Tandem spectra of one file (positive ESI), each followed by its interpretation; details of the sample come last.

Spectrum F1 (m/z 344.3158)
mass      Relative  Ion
70.0652   75        C4H8N+
84.0807   81        C5H10N+
88.0756   999       C4H10NO+
102.0913  50        C5H12NO+
106.0862  227       C4H12NO2+
240.2320  147       C15H30NO+
241.2355  56
283.2629  467       C18H35O2+ (loss of C2H7NO)
284.2664  44
344.3154  556       precursor
What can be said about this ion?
Tentatively N,N-bis(2-hydroxyethyl)hexadecanamide, CCCCCCCCCCCCCCCC(=O)N(CCO)CCO or a related isomer (C20H41NO3, [M+H]+). Likely class: Fatty Acyls. Observed at 653 s.
Candidates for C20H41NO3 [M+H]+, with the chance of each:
  65% N,N-bis(2-hydroxyethyl)hexadecanamide, CCCCCCCCCCCCCCCC(=O)N(CCO)CCO
  4% 2-(2-hydroxyethylamino)ethyl hexadecanoate, CCCCCCCCCCCCCCCC(=O)OCCNCCO (in silico)
  31% other

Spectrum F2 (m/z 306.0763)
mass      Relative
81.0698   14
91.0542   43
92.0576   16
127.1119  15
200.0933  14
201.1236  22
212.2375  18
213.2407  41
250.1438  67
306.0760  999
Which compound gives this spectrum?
Low-mass fragments fit 127.1119 C8H15O+, 91.0542 C7H7+, 81.0698 C6H9+. Commonly read as 91.0542 (benzyl or tropylium), though other structures fit. Observed at 654 s.

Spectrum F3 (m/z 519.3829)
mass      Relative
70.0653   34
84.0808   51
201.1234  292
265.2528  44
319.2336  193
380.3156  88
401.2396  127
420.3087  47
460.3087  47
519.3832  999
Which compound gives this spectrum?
Neutral losses: C3H9N to 460.3087. Low-mass fragments fit 84.0808 C5H10N+, 70.0653 C4H8N+. Commonly read as 84.0808 (lysine or pipecolate immonium), though other structures fit. Observed at 655 s.

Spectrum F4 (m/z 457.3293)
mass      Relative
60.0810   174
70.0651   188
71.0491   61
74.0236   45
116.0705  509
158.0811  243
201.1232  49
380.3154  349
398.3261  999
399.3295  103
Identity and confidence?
Low-mass fragments fit 158.0811 C7H12NO3+, 116.0705 C5H10NO2+, 71.0491 C4H7O+, 70.0651 C4H8N+, 60.0810 C3H10N+. Commonly read as 70.0651 (proline immonium), though other structures fit. Observed at 668 s.

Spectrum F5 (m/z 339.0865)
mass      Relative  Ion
84.0808   29
219.0656  23
292.0724  34
293.0814  37
297.0758  884       C17H13O5+ (loss of C2H2O)
298.0791  117
299.1101  451
321.0755  999       C19H13O5+ (loss of H2O)
322.0790  114
339.0861  425       precursor
Annotation?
Tentatively Rabelomycin, CC1(O)CC(=O)c2c(cc(O)c3c2C(=O)c2cccc(O)c2C3=O)C1 or a related isomer (C19H14O6, [M+H]+). Likely class: Angucyclines. Observed at 670 s.
Candidates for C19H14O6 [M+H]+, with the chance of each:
  16% Rabelomycin, CC1(O)CC(=O)c2c(cc(O)c3c2C(=O)c2cccc(O)c2C3=O)C1
  84% other

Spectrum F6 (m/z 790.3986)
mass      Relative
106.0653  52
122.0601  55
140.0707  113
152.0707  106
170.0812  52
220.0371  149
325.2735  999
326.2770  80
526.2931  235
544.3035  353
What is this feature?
Low-mass fragments fit 170.0812 C8H12NO3+, 152.0707 C8H10NO2+, 140.0707 C7H10NO2+, 122.0601 C7H8NO+, 106.0653 C7H8N+. Observed at 675 s.

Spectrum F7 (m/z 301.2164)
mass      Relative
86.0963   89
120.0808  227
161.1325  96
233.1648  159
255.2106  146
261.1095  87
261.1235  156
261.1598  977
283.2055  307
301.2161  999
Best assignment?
Neutral losses: H2O to 283.2055, CH2O2 to 255.2106. Low-mass fragments fit 161.1325 C12H17+, 86.0963 C5H12N+. Observed at 677 s.

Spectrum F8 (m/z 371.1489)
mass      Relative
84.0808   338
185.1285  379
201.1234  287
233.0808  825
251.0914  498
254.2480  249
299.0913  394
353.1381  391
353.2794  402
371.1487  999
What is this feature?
Neutral losses: H2O to 353.1381. Low-mass fragments fit 84.0808 C5H10N+. Commonly read as 84.0808 (lysine or pipecolate immonium), though other structures fit. Observed at 681 s.

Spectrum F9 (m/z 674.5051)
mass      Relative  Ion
59.0494   999       C3H7O+
89.0596   146       C4H9O2+
115.0753  92        C6H11O2+
117.0909  453       C6H13O2+
133.0859  149       C6H13O3+
175.1328  137       C9H19O3+
177.0883  179
207.0988  179
233.1750  72        C12H25O4+
283.1513  118
What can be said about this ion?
Likely PPG (11), CC(O)COC(C)COC(C)COC(C)COC(C)COC(C)COC(C)COC(C)COC(C)COC(C)COC(C)CO (C33H68O12, [M+NH4]+). Likely class: Organooxygen compounds. Observed at 684 s.
Candidates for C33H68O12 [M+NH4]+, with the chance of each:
  84% PPG (11), CC(O)COC(C)COC(C)COC(C)COC(C)COC(C)COC(C)COC(C)COC(C)COC(C)COC(C)CO
  16% other

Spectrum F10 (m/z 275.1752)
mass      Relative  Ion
105.0699  20        C8H9+
131.0854  48        C10H11+
145.1012  23        C11H13+
187.1481  185       C14H19+ (loss of C2H4N2O2)
218.1287  16
219.0653  19
229.1954  24
235.1693  33        C15H23O2+ (loss of CN2)
257.1897  32
275.1753  999       precursor
Which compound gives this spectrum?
C16H23N2O2+; most likely C16H22N2O2 as [M+H]+. No structure assigned. Observed at 691 s.
Candidates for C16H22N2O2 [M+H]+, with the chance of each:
  32% C=C1CCCC2(C)CCC3C(OC(=O)C34CCN=N4)C12
  13% C=C(C)C1CC2C(C(=O)C=[N+]=[N-])CC1(C)C(=O)C2(C)C
  11% CC1=CCCC2(C)CCC3C(OC(=O)C34CCN=N4)C12
  7% CC1=C2C3OC(=O)C4(CCN=N4)C3CCC2(C)CCC1
  37% other

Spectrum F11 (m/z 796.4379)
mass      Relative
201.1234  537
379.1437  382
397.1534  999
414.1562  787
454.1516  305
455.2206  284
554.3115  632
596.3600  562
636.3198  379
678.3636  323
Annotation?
No confident match or formula. Observed at 692 s.

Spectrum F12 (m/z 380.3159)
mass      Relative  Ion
70.0652   22        C4H8N+
71.0492   35        C4H7O+
116.0705  14        C5H10NO2+
185.1286  16
201.1233  31
265.2524  23        C18H33O+
282.2789  19        C18H36NO+ (loss of C5H6O2)
334.3098  20        C22H40NO+ (loss of CH2O2)
339.1928  21
380.3152  999       precursor
Best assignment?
C23H42NO3+; most likely C23H41NO3 as [M+H]+. No structure assigned. Observed at 699 s.

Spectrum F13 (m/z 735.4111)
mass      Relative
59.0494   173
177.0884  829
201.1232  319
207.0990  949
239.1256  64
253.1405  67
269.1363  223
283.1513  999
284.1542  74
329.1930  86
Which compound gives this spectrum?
Low-mass fragments fit 59.0494 C3H7O+. Observed at 712 s.

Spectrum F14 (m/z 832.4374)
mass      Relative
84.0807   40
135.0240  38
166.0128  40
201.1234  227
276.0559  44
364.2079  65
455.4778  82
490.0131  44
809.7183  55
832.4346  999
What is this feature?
Low-mass fragments fit 166.0128 C7H4NO4+, 84.0807 C5H10N+. Commonly read as 84.0807 (lysine or pipecolate immonium), though other structures fit. Observed at 728 s.

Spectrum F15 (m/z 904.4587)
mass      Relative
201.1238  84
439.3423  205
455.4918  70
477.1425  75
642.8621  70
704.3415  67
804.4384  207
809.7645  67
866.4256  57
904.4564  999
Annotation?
Unknown. Observed at 729 s.

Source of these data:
Species: Micromonospora chokoriensis
Mass spectrometer: Q Exactive
Study design: Micromonospora chokoriensis strains were grown on A1 agar and extracted to look for desferrioxamine and ferrioxamine siderophores.
Method: Q Exactive
Medium: A1 agar
Extract: Bligh and Dyer extraction, lower layer, methanol reconstituted
Project: Micromonospora DesFerrioxamines
Keywords: Micromonospora, Desferrioxamine, Ferrioxamine
